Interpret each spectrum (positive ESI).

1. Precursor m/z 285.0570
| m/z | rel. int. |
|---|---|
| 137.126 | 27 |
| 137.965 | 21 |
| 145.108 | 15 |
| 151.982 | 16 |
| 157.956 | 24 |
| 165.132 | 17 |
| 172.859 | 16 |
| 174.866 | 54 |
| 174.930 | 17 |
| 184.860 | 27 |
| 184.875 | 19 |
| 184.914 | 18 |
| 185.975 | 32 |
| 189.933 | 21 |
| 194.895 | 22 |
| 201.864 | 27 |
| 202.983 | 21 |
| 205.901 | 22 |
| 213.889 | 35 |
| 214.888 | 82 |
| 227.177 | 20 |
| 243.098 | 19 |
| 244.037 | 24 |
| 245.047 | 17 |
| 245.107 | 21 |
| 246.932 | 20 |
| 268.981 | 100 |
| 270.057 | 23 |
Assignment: Reads as inorganic or metal-containing ion. Confidence 0.65. Observed at 189 s.

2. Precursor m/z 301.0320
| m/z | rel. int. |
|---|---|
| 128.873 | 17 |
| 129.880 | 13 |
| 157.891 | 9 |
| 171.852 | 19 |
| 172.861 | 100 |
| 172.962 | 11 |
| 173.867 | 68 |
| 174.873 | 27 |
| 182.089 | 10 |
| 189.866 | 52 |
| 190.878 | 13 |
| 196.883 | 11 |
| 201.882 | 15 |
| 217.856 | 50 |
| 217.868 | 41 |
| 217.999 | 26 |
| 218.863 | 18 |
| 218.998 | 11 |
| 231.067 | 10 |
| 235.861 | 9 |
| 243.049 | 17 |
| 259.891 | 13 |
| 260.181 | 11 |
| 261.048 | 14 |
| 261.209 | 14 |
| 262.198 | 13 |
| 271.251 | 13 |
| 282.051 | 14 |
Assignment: Reads as inorganic or metal-containing ion. Confidence 0.65. Observed at 192 s.

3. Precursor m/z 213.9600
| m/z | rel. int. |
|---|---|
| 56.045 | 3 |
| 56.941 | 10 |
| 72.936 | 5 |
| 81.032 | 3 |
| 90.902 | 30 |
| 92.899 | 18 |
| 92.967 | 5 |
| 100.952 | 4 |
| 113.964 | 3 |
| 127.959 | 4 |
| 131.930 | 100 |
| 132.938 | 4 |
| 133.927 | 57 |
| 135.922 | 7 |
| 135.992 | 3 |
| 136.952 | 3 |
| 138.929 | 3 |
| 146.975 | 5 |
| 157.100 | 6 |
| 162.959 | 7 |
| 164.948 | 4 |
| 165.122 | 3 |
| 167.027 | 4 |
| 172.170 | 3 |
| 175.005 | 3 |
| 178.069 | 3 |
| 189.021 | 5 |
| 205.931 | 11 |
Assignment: Reads as inorganic or metal-containing ion. Confidence 0.80. Observed at 195 s.

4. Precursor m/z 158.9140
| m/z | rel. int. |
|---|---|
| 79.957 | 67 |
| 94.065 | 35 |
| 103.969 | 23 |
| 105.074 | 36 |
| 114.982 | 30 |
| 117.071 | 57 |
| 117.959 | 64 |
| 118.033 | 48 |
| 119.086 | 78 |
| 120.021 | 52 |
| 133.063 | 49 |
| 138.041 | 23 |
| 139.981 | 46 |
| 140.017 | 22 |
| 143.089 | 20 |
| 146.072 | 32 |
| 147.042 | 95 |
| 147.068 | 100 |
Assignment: Not annotated. Observed at 196 s.

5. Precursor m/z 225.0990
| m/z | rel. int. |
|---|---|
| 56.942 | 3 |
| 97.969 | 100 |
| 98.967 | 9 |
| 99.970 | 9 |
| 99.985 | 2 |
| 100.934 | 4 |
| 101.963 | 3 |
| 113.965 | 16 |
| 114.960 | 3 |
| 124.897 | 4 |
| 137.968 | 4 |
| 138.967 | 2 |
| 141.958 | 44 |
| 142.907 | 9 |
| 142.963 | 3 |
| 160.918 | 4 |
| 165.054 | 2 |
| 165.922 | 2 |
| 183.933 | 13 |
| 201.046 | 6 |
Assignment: Reads as inorganic or metal-containing ion. Confidence 0.80. Observed at 197 s.

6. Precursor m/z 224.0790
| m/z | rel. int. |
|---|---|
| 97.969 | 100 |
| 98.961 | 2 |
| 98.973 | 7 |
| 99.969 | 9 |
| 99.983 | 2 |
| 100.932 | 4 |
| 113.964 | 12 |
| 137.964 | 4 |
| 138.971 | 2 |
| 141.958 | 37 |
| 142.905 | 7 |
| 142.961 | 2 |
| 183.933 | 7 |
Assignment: Reads as inorganic or metal-containing ion. Confidence 0.80. Observed at 201 s.

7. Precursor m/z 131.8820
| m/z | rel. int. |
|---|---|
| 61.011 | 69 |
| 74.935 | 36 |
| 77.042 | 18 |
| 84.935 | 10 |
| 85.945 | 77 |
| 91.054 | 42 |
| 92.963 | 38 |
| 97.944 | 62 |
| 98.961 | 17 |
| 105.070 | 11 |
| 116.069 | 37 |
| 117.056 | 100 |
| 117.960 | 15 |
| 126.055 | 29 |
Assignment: Not annotated. Observed at 202 s.

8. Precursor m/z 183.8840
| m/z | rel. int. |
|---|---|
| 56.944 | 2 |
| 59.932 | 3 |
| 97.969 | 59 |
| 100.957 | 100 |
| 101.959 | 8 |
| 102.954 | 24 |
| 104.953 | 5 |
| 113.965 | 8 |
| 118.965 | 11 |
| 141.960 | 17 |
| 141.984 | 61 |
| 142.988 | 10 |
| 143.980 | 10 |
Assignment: Reads as inorganic or metal-containing ion. Confidence 0.80. Observed at 203 s.

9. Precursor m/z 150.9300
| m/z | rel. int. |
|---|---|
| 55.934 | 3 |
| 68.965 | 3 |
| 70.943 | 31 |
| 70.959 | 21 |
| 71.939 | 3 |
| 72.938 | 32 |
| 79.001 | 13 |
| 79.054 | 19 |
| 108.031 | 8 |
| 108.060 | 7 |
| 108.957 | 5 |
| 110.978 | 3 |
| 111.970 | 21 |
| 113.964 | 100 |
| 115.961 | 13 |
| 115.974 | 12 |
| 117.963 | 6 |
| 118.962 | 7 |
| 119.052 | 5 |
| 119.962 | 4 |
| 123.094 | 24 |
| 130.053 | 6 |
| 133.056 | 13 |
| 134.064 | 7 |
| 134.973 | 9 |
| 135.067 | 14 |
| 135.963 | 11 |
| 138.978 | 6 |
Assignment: Reads as inorganic or metal-containing ion. Confidence 0.65. Observed at 204 s.

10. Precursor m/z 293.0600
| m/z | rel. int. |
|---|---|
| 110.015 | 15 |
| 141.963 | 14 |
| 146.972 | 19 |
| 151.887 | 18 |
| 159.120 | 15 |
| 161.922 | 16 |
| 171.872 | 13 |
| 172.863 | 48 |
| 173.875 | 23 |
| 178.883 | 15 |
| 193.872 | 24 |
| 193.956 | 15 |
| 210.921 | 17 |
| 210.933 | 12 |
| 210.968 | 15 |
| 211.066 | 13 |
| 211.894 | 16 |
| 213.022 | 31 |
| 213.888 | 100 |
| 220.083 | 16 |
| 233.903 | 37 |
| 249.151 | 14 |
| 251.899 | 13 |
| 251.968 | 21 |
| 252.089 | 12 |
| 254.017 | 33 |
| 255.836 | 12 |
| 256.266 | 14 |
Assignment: Reads as inorganic or metal-containing ion. Confidence 0.65. Observed at 205 s.

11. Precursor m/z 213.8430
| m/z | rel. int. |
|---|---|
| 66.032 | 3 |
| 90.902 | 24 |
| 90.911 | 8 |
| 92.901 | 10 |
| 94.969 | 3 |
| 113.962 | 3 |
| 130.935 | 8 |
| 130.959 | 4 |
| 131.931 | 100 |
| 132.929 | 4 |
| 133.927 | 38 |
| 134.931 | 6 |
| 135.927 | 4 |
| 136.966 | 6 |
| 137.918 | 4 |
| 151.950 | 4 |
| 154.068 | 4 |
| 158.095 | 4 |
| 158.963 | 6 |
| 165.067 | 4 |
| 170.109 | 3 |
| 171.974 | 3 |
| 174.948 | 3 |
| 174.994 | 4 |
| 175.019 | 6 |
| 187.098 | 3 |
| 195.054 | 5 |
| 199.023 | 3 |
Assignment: Reads as inorganic or metal-containing ion. Confidence 0.80. Observed at 205 s.

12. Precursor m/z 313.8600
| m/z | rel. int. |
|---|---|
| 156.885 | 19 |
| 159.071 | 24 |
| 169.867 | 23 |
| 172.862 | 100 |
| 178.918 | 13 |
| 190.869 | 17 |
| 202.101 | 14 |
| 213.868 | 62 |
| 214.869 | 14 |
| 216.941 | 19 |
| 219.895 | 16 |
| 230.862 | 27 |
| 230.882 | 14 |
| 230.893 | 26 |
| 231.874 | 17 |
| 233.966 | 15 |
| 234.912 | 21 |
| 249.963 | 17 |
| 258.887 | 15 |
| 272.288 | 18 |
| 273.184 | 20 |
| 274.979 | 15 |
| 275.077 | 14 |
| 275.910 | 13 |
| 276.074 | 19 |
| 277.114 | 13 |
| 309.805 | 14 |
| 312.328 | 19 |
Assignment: Reads as inorganic or metal-containing ion. Confidence 0.65. Observed at 207 s.

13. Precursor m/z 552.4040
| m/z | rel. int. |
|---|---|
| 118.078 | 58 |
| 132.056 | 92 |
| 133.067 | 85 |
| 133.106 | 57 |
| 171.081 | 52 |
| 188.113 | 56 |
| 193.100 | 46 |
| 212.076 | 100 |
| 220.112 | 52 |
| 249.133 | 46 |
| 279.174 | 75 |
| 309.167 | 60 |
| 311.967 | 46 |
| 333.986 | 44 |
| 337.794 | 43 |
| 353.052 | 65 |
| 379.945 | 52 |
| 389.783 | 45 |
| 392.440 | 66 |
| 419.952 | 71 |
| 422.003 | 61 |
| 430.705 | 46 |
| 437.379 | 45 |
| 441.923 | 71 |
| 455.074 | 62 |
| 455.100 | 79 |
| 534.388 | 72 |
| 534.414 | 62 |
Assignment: Best ion formula, uncertain: C28H59NO7P+. Much of the strong signal is not assigned to this ion. Observed at 209 s.

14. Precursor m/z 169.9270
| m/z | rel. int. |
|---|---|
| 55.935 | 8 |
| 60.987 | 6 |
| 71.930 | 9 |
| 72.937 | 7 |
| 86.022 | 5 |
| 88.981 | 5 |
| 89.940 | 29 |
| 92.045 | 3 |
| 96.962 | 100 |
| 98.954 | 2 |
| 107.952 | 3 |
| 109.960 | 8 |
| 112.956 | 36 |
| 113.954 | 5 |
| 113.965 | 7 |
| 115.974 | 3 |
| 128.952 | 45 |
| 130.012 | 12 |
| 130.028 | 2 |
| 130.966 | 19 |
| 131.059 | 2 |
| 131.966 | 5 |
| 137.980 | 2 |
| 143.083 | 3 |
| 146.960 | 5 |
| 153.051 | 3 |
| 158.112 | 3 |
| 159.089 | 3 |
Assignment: Reads as inorganic or metal-containing ion. Confidence 0.80. Observed at 213 s.

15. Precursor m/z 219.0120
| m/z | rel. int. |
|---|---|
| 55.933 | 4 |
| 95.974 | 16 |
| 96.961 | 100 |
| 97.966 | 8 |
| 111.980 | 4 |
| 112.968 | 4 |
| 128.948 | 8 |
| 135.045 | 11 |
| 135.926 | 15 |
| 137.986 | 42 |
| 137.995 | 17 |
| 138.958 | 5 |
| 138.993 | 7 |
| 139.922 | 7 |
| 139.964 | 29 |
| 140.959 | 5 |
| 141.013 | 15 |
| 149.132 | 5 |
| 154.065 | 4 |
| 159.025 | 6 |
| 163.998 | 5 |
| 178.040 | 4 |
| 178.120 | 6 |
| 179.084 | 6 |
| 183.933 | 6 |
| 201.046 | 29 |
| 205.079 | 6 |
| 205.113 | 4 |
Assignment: Reads as inorganic or metal-containing ion. Confidence 0.80. Observed at 213 s.

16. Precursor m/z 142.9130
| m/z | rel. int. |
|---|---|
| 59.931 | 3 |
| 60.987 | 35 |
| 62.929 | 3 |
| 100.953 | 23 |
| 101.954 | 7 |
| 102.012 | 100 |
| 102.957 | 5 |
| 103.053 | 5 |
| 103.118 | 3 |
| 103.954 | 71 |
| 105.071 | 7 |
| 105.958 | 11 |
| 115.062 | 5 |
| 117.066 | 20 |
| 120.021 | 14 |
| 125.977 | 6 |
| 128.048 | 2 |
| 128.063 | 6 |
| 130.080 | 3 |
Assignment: Unknown. Observed at 217 s.

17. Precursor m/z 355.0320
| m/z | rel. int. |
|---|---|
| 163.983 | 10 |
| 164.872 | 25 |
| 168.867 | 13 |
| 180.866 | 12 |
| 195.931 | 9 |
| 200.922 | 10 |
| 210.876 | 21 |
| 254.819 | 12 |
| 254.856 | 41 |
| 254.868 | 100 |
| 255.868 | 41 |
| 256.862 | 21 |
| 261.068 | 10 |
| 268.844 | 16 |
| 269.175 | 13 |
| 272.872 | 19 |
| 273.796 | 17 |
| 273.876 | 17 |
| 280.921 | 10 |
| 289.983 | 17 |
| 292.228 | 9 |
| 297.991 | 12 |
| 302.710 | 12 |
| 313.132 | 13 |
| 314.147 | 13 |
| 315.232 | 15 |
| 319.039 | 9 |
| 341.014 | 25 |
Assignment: Reads as inorganic or metal-containing ion. Confidence 0.65. Observed at 218 s.

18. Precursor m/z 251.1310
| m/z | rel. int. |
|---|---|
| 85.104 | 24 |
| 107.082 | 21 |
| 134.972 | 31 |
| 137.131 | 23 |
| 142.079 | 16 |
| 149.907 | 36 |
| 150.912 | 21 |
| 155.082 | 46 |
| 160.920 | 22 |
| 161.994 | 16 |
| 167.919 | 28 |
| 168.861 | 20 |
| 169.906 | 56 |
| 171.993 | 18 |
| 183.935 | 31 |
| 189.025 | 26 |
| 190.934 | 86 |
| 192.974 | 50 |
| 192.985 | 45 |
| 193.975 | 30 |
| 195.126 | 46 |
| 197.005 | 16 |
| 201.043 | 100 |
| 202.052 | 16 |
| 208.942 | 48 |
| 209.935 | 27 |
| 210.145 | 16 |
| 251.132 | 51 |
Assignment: Not annotated. Observed at 219 s.

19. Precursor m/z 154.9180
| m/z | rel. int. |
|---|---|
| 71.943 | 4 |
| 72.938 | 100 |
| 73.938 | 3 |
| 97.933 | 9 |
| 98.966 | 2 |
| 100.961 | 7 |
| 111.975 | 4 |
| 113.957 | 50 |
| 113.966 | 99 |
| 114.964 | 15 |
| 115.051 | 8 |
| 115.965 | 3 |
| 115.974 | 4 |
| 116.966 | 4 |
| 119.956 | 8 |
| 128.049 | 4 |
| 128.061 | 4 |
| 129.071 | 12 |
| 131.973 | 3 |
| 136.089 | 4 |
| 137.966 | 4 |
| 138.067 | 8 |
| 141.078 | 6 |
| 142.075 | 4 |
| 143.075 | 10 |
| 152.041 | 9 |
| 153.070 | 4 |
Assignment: Reads as inorganic or metal-containing ion. Confidence 0.80. Observed at 220 s.

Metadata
MS platform: Xevo TQ MS
Run type: blank
Title: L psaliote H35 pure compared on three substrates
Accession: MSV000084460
